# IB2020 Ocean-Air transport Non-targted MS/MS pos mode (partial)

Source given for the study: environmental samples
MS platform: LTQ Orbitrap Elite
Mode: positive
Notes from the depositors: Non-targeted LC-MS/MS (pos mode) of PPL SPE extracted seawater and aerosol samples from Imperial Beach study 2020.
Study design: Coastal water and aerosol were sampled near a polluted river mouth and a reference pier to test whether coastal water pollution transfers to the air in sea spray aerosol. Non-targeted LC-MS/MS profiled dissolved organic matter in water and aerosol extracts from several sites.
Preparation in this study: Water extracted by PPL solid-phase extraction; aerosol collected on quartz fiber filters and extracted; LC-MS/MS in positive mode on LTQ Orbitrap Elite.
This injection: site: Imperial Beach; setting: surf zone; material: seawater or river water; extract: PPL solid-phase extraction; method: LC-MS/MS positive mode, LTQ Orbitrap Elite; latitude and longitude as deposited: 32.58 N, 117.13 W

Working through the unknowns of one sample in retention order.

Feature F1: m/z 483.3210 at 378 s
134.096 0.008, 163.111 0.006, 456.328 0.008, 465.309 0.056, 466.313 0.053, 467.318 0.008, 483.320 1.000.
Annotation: Best ion formula, uncertain: C29H43N2O4+.
Peak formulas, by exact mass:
- 483.320: C29H43N2O4+ (precursor)
- 465.309: C29H41N2O3+ loss of H2O
- 163.111: C11H15O+
- 134.096: C9H12N+

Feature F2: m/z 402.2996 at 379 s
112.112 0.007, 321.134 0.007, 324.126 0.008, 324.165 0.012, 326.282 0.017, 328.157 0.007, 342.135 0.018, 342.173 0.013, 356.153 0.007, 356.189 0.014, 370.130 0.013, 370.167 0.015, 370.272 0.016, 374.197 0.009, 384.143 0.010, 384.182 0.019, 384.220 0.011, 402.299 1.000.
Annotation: Best ion formula, uncertain: C25H40NO3+. A better scan would help confirm this.

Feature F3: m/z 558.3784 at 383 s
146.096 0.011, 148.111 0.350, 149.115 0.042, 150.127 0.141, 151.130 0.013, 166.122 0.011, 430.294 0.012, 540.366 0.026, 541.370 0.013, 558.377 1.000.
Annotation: Best ion formula, uncertain: C33H52NO6+. Another ion of the same compound would help confirm this.
Peak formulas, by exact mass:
- 558.377: C33H52NO6+ (precursor)
- 540.366: C33H50NO5+ loss of H2O
- 150.127: C10H16N+
- 148.111: C10H14N+

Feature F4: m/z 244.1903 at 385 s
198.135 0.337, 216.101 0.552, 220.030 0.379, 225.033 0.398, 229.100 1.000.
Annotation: Composition C13H26NO3+; not identified further. A better scan would help confirm this.

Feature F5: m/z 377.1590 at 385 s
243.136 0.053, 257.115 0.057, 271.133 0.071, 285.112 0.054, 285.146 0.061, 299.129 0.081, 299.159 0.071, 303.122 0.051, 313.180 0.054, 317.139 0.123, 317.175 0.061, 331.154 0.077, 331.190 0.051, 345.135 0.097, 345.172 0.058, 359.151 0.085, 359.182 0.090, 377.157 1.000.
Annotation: Composition C20H25O7+; not identified further. A better scan would help confirm this.

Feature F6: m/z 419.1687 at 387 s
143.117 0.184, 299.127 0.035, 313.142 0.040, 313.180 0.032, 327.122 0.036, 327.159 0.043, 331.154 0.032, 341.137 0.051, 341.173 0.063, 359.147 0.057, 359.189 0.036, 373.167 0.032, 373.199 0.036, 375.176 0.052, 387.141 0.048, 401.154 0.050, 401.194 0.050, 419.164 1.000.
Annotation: Neutral losses: CH4O to 387.141, CO2 to 375.176, C2H4O2 to 359.147. Fragments with one fitting formula: 143.117 C7H15N2O+. No confident formula. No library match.

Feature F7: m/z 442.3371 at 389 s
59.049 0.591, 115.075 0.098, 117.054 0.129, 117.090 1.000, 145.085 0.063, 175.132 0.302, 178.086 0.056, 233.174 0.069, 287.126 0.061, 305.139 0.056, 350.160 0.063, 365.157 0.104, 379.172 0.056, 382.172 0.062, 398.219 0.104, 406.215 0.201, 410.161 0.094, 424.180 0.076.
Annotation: [M+NH4]+ of C21H44O8, probably PPG (7), CC(O)COC(C)COC(C)COC(C)COC(C)COC(C)COC(C)CO. Class: Organooxygen compounds.
Structure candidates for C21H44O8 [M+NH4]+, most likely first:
- PPG (7), CC(O)COC(C)COC(C)COC(C)COC(C)COC(C)COC(C)CO 82%
- not listed 18%
Peak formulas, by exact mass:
- 233.174: C12H25O4+
- 178.086: C10H12NO2+
- 175.132: C9H19O3+
- 145.085: C7H13O3+
- 117.090: C6H13O2+
- 117.054: C5H9O3+
- 115.075: C6H11O2+
- 59.049: C3H7O+

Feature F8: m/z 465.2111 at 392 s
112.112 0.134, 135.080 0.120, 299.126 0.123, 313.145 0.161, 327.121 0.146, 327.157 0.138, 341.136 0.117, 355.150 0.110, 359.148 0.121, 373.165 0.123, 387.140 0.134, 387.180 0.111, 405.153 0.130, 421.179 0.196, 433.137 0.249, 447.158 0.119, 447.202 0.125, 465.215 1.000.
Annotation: Best ion formula, uncertain: C24H33O9+.

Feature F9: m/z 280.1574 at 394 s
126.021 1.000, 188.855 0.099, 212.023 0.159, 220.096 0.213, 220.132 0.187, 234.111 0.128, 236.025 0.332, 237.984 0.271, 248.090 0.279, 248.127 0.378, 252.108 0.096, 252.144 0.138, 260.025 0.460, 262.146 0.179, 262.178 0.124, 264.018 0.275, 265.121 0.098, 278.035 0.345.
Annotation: Composition C12H26NO4S+; not identified further. A better scan would help confirm this.

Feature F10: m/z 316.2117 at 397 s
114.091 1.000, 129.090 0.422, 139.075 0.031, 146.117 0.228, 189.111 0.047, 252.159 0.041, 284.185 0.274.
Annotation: Likely formula C16H29NO5 ([M+H]+, ion C16H30NO5+). Class: Fatty Acyls.
Structure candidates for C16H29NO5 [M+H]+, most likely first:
- O=C(O)CCCCCCCCC(=O)NCCCCCC(=O)O (in silico) 4%
- COC(=O)CCCCCCC(=O)NCCCCCC(=O)OC (in silico) 3%
- COC(=O)CCCCCNC(=O)CCCCCCCC(=O)O (in silico) 3%
- not listed 90%
Peak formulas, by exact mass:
- 284.185: C15H26NO4+ loss of CH4O
- 252.159: C14H22NO3+ loss of C2H8O2
- 189.111: C9H17O4+ loss of C7H13NO
- 146.117: C7H16NO2+ loss of C9H14O3
- 129.090: C7H13O2+ loss of C9H17NO3
- 114.091: C6H12NO+

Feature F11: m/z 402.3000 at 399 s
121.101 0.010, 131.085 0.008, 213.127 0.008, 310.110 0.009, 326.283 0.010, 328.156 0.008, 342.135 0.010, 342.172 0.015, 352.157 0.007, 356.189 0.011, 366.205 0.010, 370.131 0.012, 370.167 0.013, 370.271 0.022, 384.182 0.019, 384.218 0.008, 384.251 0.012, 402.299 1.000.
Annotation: Best ion formula, uncertain: C25H40NO3+.

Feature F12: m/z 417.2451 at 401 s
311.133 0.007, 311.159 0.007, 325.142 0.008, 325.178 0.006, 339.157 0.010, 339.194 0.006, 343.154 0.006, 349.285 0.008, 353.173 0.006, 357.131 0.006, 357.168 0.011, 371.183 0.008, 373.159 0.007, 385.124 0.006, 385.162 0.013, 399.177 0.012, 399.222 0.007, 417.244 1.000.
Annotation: Best ion formula, uncertain: C19H38NaO8+. A better scan would help confirm this.

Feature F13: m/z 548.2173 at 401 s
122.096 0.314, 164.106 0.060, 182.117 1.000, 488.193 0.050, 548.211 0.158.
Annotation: Candidate ion formulas, none certain: C24H40NO9P2+ (score 0.58, explains 86%). If right, neutral C24H39NO9P2, [M+H]+. Under C24H40NO9P2+: main product ions: 488.193 C22H36NO7P2+, 182.117 C10H16NO2+, 164.106 C10H14NO+, 122.096 C8H12N+. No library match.

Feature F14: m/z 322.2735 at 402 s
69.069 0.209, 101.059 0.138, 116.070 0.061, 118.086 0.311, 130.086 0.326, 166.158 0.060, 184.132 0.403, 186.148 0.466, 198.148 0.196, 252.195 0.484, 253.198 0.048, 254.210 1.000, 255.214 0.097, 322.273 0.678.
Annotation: Likely formula C20H35NO2 ([M+H]+, ion C20H36NO2+).
Peak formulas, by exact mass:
- 322.273: C20H36NO2+ (precursor)
- 254.210: C15H28NO2+ loss of C5H8
- 252.195: C15H26NO2+ loss of C5H10
- 198.148: C11H20NO2+ loss of C9H16
- 186.148: C10H20NO2+ loss of C10H16
- 184.132: C10H18NO2+ loss of C10H18
- 166.158: C11H20N+ loss of C9H16O2
- 130.086: C6H12NO2+ loss of C14H24
- 118.086: C5H12NO2+
- 116.070: C5H10NO2+
- 101.059: C5H9O2+
- 69.069: C5H9+

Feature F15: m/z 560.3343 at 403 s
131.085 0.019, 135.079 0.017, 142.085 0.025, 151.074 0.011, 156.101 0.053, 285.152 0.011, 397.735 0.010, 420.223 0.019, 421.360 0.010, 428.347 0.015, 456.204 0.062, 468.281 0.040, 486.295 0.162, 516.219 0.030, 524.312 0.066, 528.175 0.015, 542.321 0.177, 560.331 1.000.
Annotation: Neutral losses: H2O to 542.321, 2 H2O to 524.312. Fragments with one fitting formula: 156.101 C8H14NO2+, 142.085 C7H12NO2+, 135.079 C9H11O+, 131.085 C10H11+. No confident formula. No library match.

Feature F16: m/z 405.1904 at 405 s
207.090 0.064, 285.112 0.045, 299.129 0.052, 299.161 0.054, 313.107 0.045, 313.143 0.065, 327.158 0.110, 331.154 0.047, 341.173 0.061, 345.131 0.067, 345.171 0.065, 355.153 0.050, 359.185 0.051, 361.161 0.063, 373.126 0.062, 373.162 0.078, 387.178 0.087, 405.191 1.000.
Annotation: Likely formula C22H28O7 ([M+H]+, ion C22H29O7+).
Peak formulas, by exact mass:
- 405.191: C22H29O7+ (precursor)
- 387.178: C22H27O6+ loss of H2O
- 373.162: C21H25O6+ loss of CH4O
- 355.153: C21H23O5+ loss of CH6O2
- 345.131: C19H21O6+ loss of C3H8O
- 341.173: C21H25O4+ loss of CH2O2 + H2O
- 327.158: C20H23O4+ loss of C2H6O3
- 285.112: C17H17O4+ loss of C5H12O3

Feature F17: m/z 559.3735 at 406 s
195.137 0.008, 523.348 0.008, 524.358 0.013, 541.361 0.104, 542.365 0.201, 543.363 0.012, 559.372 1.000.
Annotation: Best ion formula, uncertain: C32H51N2O6+. A better scan would help confirm this.

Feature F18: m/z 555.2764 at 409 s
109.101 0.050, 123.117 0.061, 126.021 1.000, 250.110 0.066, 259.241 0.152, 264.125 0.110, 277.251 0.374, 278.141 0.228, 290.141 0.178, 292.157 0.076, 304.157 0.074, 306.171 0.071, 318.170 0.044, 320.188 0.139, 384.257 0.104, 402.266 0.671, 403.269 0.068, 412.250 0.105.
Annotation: Likely formula C24H46N2O8S2 ([M+H]+, ion C24H47N2O8S2+).
Peak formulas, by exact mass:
- 412.250: C22H38NO4S+ loss of C2H9NO4S
- 402.266: C21H40NO4S+ loss of C3H7NO4S
- 384.257: C17H38NO8+ loss of C7H9NS2
- 320.188: C15H30NO4S+
- 306.171: C14H28NO4S+
- 304.157: C14H26NO4S+
- 290.141: C13H24NO4S+
- 278.141: C12H24NO4S+
- 277.251: C19H33O+
- 264.125: C11H22NO4S+
- 259.241: C19H31+
- 250.110: C10H20NO4S+
- 126.021: C2H8NO3S+
- 123.117: C9H15+
- 109.101: C8H13+

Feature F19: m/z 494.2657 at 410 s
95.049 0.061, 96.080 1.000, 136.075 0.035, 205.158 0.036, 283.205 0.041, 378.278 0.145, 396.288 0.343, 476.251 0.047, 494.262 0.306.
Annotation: Neutral losses: H3PO4 to 396.288. Fragments with one fitting formula: 96.080 C6H10N+, 95.049 C6H7O+. No confident formula. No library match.

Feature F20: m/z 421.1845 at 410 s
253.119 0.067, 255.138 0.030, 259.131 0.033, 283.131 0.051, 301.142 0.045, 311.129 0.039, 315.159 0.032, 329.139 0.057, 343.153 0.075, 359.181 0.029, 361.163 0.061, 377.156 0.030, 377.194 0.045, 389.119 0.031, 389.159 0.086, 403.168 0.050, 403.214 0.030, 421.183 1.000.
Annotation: Likely formula C22H28O8 ([M+H]+, ion C22H29O8+).

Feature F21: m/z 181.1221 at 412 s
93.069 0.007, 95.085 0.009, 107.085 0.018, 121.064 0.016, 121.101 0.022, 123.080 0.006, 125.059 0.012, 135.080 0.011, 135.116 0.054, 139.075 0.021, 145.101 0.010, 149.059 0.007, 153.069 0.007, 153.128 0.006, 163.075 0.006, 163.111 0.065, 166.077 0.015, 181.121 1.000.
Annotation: [M+H]+ of C11H16O2, probably Dihydroactinidiolide, CC1(C)CCCC2(C)OC(=O)C=C12. Class: Benzofurans.
Structure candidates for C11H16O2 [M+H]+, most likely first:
- Dihydroactinidiolide, CC1(C)CCCC2(C)OC(=O)C=C12 81%
- not listed 19%
Peak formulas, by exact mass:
- 181.121: C11H17O2+ (precursor)
- 163.111: C11H15O+ loss of H2O
- 145.101: C11H13+ loss of 2 H2O
- 139.075: C8H11O2+ loss of C3H6
- 135.116: C10H15+ loss of CH2O2
- 135.080: C9H11O+ loss of C2H6O
- 125.059: C7H9O2+ loss of C4H8
- 123.080: C8H11O+ loss of C3H6O
- 121.101: C9H13+ loss of C2H4O2
- 121.064: C8H9O+ loss of C3H8O
- 107.085: C8H11+ loss of C3H6O2
- 95.085: C7H11+ loss of C4H6O2
- 93.069: C7H9+ loss of C4H8O2

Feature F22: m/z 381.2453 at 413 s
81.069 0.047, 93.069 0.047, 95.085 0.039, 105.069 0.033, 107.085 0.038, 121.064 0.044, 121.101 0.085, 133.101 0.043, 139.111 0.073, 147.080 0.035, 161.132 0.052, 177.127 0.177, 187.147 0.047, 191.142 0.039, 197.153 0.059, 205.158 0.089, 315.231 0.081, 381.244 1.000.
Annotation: Candidate ion formulas, none certain: C22H37O3S+ (score 0.75, explains 100%). Under C22H37O3S+: assigned ions: 315.231 C21H31O2+, 205.158 C14H21O+, 197.153 C12H21O2+, 191.142 C13H19O+, 187.147 C14H19+, 177.127 C12H17O+, 161.132 C12H17+, 147.080 C10H11O+, 139.111 C9H15O+, 133.101 C10H13+, 121.101 C9H13+, 121.064 C8H9O+, 107.085 C8H11+, 105.069 C8H9+, 95.085 C7H11+, 93.069 C7H9+, 81.069 C6H9+. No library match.

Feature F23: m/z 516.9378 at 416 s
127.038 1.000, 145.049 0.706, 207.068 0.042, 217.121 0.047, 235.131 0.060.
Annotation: Fragments with one fitting formula: 145.049 C6H9O4+, 127.038 C6H7O3+. No confident formula. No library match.

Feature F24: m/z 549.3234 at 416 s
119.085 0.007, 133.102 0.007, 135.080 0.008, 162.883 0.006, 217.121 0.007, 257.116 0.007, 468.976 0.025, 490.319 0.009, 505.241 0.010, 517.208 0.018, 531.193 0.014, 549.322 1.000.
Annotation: Composition C25H50NaO11+; not identified further. Another ion of the same compound would help confirm this.

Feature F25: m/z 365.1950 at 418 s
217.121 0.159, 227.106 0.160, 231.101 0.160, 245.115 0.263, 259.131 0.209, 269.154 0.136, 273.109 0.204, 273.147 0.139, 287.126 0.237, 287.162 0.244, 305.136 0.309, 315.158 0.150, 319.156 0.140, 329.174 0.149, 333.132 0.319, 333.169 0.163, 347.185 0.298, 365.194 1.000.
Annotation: Likely formula C20H28O6 ([M+H]+, ion C20H29O6+).
Peak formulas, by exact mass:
- 365.194: C20H29O6+ (precursor)
- 333.169: C19H25O5+ loss of CH4O
- 329.174: C20H25O4+ loss of 2 H2O
- 315.158: C19H23O4+ loss of CH6O2
- 305.136: C17H21O5+ loss of C3H8O
- 287.162: C18H23O3+ loss of C2H6O3
- 287.126: C17H19O4+ loss of C3H10O2
- 273.147: C17H21O3+ loss of C3H8O3
- 259.131: C16H19O3+ loss of C4H10O3
- 245.115: C15H17O3+ loss of C5H12O3
- 231.101: C14H15O3+ loss of C6H14O3
- 217.121: C14H17O2+ loss of C6H12O4
